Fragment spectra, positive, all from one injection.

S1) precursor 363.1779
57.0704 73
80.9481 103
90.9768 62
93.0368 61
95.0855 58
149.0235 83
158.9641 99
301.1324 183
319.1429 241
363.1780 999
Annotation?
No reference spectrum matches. No formula scored well. Small ions: 95.0855 C7H11+, 57.0704 C4H9+. Retention time: 4.2 min.

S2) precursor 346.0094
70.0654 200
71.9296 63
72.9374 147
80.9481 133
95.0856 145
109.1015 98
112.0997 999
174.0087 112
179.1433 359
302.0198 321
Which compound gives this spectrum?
Probably not a sample metabolite as such: iron adduct ion, FeC10H14N2O8+. Retention time: 4.2 min.

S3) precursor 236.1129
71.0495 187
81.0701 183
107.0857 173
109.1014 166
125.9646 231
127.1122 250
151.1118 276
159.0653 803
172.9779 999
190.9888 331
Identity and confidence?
Ion formula C9H18NO6+; adduct and structure open. This scan alone may not settle the call. Some main peaks are unassigned, so the spectrum may be mixed. Retention time: 4.3 min.

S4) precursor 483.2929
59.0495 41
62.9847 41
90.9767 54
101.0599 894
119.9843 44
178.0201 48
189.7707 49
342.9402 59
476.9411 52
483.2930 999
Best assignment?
Ion formula probably C24H44NaO8+. Class: Fatty Acyls. Retention time: 4.3 min.
Peaks:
  m/z 59.0495 C3H7O+
  m/z 62.9847 C2NaO+
  m/z 101.0599 C5H9O2+
  m/z 483.2930 C24H44NaO8+ (precursor)

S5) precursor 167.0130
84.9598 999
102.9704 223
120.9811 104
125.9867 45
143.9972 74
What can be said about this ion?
Likely inorganic or metal-containing ion. Retention time: 4.3 min.

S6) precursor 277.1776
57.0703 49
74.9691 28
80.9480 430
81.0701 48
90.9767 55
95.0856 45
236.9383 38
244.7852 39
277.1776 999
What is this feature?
Ion formula probably C15H26NaO3+. Retention time: 4.3 min.

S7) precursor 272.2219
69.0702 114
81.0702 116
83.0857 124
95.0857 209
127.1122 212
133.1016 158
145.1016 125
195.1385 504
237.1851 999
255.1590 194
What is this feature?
Likely formula C15H26O3 ([M+NH4]+, ion C15H30NO3+). Retention time: 4.3 min.
Peaks:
  m/z 69.0702 C5H9+
  m/z 81.0702 C6H9+
  m/z 83.0857 C6H11+
  m/z 95.0857 C7H11+
  m/z 127.1122 C8H15O+
  m/z 133.1016 C10H13+
  m/z 145.1016 C11H13+
  m/z 195.1385 C12H19O2+
  m/z 237.1851 C15H25O2+

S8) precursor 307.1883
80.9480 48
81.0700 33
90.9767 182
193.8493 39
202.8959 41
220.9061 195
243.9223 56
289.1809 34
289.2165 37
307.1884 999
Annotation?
Ion formula C16H28NaO4+; adduct and structure open. Another ion of the same compound would help confirm this. Retention time: 4.3 min.

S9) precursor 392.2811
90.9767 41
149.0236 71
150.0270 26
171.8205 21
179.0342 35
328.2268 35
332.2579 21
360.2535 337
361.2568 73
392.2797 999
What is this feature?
Likely formula C23H37NO4 ([M+H]+, ion C23H38NO4+). Retention time: 4.3 min.
Structure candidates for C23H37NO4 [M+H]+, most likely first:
  CCN1CC2(C)CCC(OC)C34C5CC6C(OC)CC(O)(C(CC23)C14)C5C6O (22%)
  CCN1CC2(COC)CCCC34C5CC6C(OC)CC(O)(C(CC23)C14)C5C6O (6%)
  CCN1CC2CCC(OC)C34C2CC(C)(C13)C1(O)CC(OC)C2CC4C1C2O (5%)
  CCN1CC2CCC(OC)C34C2CC(C13)C1(O)CC(OC)C2CC4C1C2OC (in silico) (3%)
  not listed (64%)
Peaks:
  m/z 149.0236 C8H5O3+
  m/z 179.0342 C9H7O4+
  m/z 328.2268 C21H30NO2+
  m/z 332.2579 C21H34NO2+
  m/z 360.2535 C22H34NO3+
  m/z 392.2797 C23H38NO4+ (precursor)

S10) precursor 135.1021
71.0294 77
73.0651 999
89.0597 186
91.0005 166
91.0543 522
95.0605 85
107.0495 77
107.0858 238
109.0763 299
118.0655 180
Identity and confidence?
Ion formula C6H15O3+; adduct and structure open. This scan alone may not settle the call. Retention time: 4.4 min.

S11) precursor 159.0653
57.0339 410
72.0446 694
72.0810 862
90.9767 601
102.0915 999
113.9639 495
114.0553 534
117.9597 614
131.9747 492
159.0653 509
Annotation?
Ion formula C7H11O4+; adduct and structure open. Possibly formed in the source. Some main peaks are unassigned, so the spectrum may be mixed. Retention time: 4.4 min.

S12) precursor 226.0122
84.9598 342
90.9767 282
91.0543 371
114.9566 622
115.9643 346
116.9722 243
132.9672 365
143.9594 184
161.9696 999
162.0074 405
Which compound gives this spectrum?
Likely inorganic or metal-containing ion. Retention time: 4.4 min.

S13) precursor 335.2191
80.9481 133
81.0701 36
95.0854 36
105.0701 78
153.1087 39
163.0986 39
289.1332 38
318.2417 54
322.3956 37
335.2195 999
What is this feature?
Ion formula probably C18H32NaO4+. Another ion of the same compound would help confirm this. Retention time: 4.4 min.

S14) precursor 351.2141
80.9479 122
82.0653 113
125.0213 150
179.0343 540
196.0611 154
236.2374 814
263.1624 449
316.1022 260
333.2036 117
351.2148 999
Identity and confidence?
Likely formula C18H32O5 ([M+Na]+, ion C18H32NaO5+). Retention time: 4.4 min.

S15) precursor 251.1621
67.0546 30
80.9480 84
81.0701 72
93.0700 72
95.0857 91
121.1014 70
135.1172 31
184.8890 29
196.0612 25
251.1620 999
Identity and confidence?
Likely formula C13H24O3 ([M+Na]+, ion C13H24NaO3+). Another ion of the same compound would help confirm this. Retention time: 4.4 min.
Peaks:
  m/z 67.0546 C5H7+
  m/z 81.0701 C6H9+
  m/z 93.0700 C7H9+
  m/z 95.0857 C7H11+
  m/z 121.1014 C9H13+
  m/z 135.1172 C10H15+
  m/z 251.1620 C13H24NaO3+ (precursor)

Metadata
Organism or sample type: Mus musculus
Mass spectrometer: Q Exactive
Material: blood plasma
Time: 10 weeks
Project: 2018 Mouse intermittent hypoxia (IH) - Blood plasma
